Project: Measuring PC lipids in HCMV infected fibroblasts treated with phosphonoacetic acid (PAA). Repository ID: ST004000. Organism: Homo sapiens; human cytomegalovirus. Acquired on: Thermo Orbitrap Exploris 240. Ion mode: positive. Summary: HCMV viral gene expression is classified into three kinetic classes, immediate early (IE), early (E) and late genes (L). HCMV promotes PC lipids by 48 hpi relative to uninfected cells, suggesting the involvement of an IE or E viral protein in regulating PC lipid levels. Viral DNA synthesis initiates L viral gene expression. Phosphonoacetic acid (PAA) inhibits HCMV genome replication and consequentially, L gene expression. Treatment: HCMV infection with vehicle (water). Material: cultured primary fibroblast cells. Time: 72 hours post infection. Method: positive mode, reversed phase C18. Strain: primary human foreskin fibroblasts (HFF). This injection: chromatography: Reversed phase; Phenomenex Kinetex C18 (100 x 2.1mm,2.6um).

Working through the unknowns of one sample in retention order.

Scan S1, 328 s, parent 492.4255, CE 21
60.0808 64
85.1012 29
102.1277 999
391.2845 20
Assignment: Best ion formula, uncertain: C27H58NO6+. This ion alone may not settle the call. The spectrum may be mixed.
Fragment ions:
  m/z 60.0808 C3H10N+
  m/z 102.1277 C6H16N+

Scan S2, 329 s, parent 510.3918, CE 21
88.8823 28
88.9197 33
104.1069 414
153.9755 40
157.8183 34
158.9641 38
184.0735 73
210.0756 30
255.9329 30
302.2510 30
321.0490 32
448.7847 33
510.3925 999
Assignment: Probably LPC O-18:0, C26H56NO6P, as [M+H]+.
Fragment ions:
  m/z 104.1069 C5H14NO+
  m/z 184.0735 C5H15NO4P+
  m/z 510.3925 C26H57NO6P+ (precursor)

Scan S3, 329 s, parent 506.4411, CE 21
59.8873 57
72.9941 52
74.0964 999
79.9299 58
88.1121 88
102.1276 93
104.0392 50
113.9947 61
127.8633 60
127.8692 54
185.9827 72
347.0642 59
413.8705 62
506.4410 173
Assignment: Formula candidates: C28H60NO6+ 0.58.
